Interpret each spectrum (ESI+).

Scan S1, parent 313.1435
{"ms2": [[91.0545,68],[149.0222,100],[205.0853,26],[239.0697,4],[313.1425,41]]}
[M+H]+ of C19H20O4; probably Benzyl butyl phthalate, CCCCOC(=O)c1ccccc1C(=O)OCc1ccccc1 or a near isomer. (p = 0.81). Retention time: 4.6 min.
Annotated peaks: 313.1425: C19H21O4+ (precursor); 205.0853: C12H13O3+ (loss of C7H8O); 149.0222: C8H5O3+ (loss of C11H16O); 91.0545: C7H7+
Candidates for C19H20O4 [M+H]+, with the chance of each: Benzyl butyl phthalate, CCCCOC(=O)c1ccccc1C(=O)OCc1ccccc1: 0.45; not listed: 0.55

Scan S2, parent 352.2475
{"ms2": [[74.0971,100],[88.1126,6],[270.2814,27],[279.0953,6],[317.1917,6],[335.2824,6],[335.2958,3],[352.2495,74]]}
Composition C20H34NO4+; not identified further. This scan alone may not settle the call. (p = 0.94). Retention time: 4.6 min.
Annotated peaks: 352.2495: C20H34NO4+ (precursor); 88.1126: C5H14N+; 74.0971: C4H12N+

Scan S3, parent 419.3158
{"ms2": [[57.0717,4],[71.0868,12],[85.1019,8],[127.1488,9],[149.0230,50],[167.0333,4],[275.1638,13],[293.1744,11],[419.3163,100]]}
[M+H]+ of C26H42O4; probably Diisononyl phthalate, CC(C)CCCCCCOC(=O)c1ccccc1C(=O)OCCCCCCC(C)C or a near isomer. (p = 0.76). Retention time: 4.7 min.
Annotated peaks: 419.3163: C26H43O4+ (precursor); 293.1744: C17H25O4+ (loss of C9H18); 275.1638: C17H23O3+ (loss of C9H20O); 167.0333: C8H7O4+; 149.0230: C8H5O3+; 127.1488: C9H19+; 85.1019: C6H13+
Candidates for C26H42O4 [M+H]+, with the chance of each: Diisononyl phthalate, CC(C)CCCCCCOC(=O)c1ccccc1C(=O)OCCCCCCC(C)C: 0.76; Bis(3,5,5-trimethylhexyl) phthalate, CC(CCOC(=O)c1ccccc1C(=O)OCCC(C)CC(C)(C)C)CC(C)(C)C: 0.08; not listed: 0.16

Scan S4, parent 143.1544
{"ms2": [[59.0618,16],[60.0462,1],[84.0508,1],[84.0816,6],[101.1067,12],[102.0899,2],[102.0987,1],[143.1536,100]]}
Ion C8H19N2+, likely [M+H]+ of C8H18N2; structure open. (p = 0.87). Retention time: 4.8 min.
Annotated peaks: 143.1536: C8H19N2+ (precursor); 101.1067: C5H13N2+ (loss of C3H6); 84.0816: C5H10N+ (loss of C3H9N)
Candidates for C8H18N2 [M+H]+, with the chance of each: N,N'-di(propan-2-yl)ethene-1,2-diamine, CC(C)NC=CNC(C)C: 0.06; N,N'-di(propan-2-yl)ethanimidamide, CC(=NC(C)C)NC(C)C: 0.06; not listed: 0.88

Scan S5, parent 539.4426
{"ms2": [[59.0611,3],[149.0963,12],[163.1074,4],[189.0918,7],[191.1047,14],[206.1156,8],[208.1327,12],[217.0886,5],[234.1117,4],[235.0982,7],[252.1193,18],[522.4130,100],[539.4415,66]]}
Tentative composition C31H59N2O5+. (p = 0.56). Retention time: 5.3 min.
Annotated peaks: 539.4415: C31H59N2O5+ (precursor); 522.4130: C31H56NO5+ (loss of NH3); 234.1117: C13H16NO3+; 208.1327: C12H18NO2+; 189.0918: C12H13O2+; 149.0963: C10H13O+

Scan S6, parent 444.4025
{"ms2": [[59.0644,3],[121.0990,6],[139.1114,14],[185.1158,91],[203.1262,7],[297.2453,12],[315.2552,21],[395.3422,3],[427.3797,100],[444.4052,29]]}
Tentative composition C26H54NO4+. Another ion of the same compound would help confirm this. (p = 0.56). Retention time: 5.5 min.
Annotated peaks: 444.4052: C26H54NO4+ (precursor); 427.3797: C26H51O4+ (loss of NH3); 315.2552: C18H35O4+ (loss of C8H19N); 139.1114: C9H15O+

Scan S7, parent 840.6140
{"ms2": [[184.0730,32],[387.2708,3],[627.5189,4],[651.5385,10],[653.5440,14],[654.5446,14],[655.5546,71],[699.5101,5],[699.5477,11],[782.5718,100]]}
Tentative composition C47H87NO9P+. Another ion of the same compound would help confirm this. (p = 0.62). Retention time: 6.0 min.
Annotated peaks: 782.5718: C44H81NO8P+ (loss of C3H6O); 699.5477: C44H76O4P+ (loss of C3H11NO5); 653.5440: C36H78O7P+ (loss of C11H9NO2); 184.0730: C5H15NO4P+

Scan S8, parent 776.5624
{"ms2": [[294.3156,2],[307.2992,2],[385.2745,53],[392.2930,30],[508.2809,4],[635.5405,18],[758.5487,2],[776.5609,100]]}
Tentatively the lipid PE O-40:7 (C45H78NO7P, [M+H]+). (p = 0.51). Retention time: 7.1 min.
Annotated peaks: 776.5609: C45H79NO7P+ (precursor); 758.5487: C45H77NO6P+ (loss of H2O); 635.5405: C43H71O3+ (loss of C2H8NO4P); 508.2809: C27H43NO6P+; 385.2745: C25H37O3+

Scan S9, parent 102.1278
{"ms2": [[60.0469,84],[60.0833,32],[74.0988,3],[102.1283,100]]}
Tentative composition C6H16N+. Retention time: 7.3 min.

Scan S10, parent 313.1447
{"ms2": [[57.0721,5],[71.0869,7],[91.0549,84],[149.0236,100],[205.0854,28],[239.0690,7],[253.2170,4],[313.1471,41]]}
[M+H]+ of C19H20O4; probably Benzyl butyl phthalate, CCCCOC(=O)c1ccccc1C(=O)OCc1ccccc1 or a near isomer. (p = 0.81). Retention time: 7.3 min.
Annotated peaks: 313.1471: C19H21O4+ (precursor); 239.0690: C15H11O3+ (loss of C4H10O); 205.0854: C12H13O3+ (loss of C7H8O); 149.0236: C8H5O3+ (loss of C11H16O); 91.0549: C7H7+
Candidates for C19H20O4 [M+H]+, with the chance of each: Benzyl butyl phthalate, CCCCOC(=O)c1ccccc1C(=O)OCc1ccccc1: 0.45; not listed: 0.55

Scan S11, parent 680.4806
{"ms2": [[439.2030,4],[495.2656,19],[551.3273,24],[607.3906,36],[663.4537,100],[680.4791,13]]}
Tentatively Tris(2,4-di-tert-butylphenyl)phosphate, CC(C)(C)c1ccc(OP(=O)(Oc2ccc(C(C)(C)C)cc2C(C)(C)C)Oc2ccc(C(C)(C)C)cc2C(C)(C)C)c(C(C)(C)C)c1 (C42H63O4P, [M+NH4]+). (p = 0.50). Retention time: 7.9 min.
Annotated peaks: 680.4791: C42H67NO4P+ (precursor); 663.4537: C42H64O4P+ (loss of NH3); 607.3906: C38H56O4P+ (loss of C4H11N); 551.3273: C34H48O4P+ (loss of C8H19N); 495.2656: C30H40O4P+ (loss of C12H27N); 439.2030: C26H32O4P+
Candidates for C42H63O4P [M+NH4]+, with the chance of each: Tris(2,4-di-tert-butylphenyl)phosphate, CC(C)(C)c1ccc(OP(=O)(Oc2ccc(C(C)(C)C)cc2C(C)(C)C)Oc2ccc(C(C)(C)C)cc2C(C)(C)C)c(C(C)(C)C)c1: 0.50; tris(3,5-ditert-butylphenyl) phosphate, CC(C)(C)c1cc(OP(=O)(Oc2cc(C(C)(C)C)cc(C(C)(C)C)c2)Oc2cc(C(C)(C)C)cc(C(C)(C)C)c2)cc(C(C)(C)C)c1: 0.04; not listed: 0.46

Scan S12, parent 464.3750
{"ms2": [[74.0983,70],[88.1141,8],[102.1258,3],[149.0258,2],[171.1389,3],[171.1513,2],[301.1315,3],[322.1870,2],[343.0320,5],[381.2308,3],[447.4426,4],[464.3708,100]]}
Tentative composition C28H50NO4+. This scan alone may not settle the call. Retention time: 8.6 min.

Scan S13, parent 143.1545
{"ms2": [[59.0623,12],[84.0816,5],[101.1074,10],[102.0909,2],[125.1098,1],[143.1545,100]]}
Ion C8H19N2+, likely [M+H]+ of C8H18N2; structure open. (p = 0.87). Retention time: 8.6 min.
Annotated peaks: 143.1545: C8H19N2+ (precursor); 101.1074: C5H13N2+ (loss of C3H6); 84.0816: C5H10N+ (loss of C3H9N)
Candidates for C8H18N2 [M+H]+, with the chance of each: N,N'-di(propan-2-yl)ethene-1,2-diamine, CC(C)NC=CNC(C)C: 0.06; N,N'-di(propan-2-yl)ethanimidamide, CC(=NC(C)C)NC(C)C: 0.06; not listed: 0.88

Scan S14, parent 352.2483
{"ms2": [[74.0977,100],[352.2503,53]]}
Composition C20H34NO4+; not identified further. This scan alone may not settle the call. Retention time: 8.8 min.

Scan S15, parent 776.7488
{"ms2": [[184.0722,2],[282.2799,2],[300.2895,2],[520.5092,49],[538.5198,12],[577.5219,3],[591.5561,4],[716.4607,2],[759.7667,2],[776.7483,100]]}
Tentative composition C50H98NO4+. This scan alone may not settle the call. (p = 0.69). Retention time: 9.8 min.
Annotated peaks: 776.7483: C50H98NO4+ (precursor); 577.5219: C37H69O4+ (loss of C13H29N); 538.5198: C34H68NO3+; 520.5092: C34H66NO2+; 300.2895: C18H38NO2+; 282.2799: C18H36NO+
Candidates for C50H97NO4 [M+H]+, with the chance of each: CCCCCCCCCCCCCC=CC(O)C(COC(=O)CCCCCCCCCCCCCCC)NC(=O)CCCCCCCCCCCCCCC: 0.42; CCCCCCCCCCCCCC=CC(O)C(CO)N(C(=O)CCCCCCCCCCCCCCC)C(=O)CCCCCCCCCCCCCCC: 0.03; not listed: 0.55

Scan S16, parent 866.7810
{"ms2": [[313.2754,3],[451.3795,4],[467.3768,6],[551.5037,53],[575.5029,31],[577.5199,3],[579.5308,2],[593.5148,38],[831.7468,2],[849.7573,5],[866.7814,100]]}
Tentative composition C53H104NO7+. Retention time: 9.9 min.
Annotated peaks: 866.7814: C53H104NO7+ (precursor); 849.7573: C53H101O7+ (loss of NH3); 593.5148: C37H69O5+; 579.5308: C37H71O4+; 577.5199: C37H69O4+; 551.5037: C35H67O4+; 467.3768: C31H49NO2+•; 451.3795: C28H51O4+; 313.2754: C19H37O3+

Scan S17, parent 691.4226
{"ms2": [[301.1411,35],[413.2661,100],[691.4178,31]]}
Tentative composition C40H60NaO8+. This scan alone may not settle the call. (p = 0.84). Retention time: 11.3 min.
Annotated peaks: 691.4178: C40H60NaO8+ (precursor); 301.1411: C16H22NaO4+

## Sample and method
Source: Mus musculus
Study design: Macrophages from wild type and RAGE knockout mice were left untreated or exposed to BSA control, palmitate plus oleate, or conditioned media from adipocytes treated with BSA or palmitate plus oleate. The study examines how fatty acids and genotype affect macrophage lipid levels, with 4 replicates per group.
Method: QTOF positive mode
Treatment: palmitate + oleate
Material: macrophages
Genotype: RAGE knockout
Study: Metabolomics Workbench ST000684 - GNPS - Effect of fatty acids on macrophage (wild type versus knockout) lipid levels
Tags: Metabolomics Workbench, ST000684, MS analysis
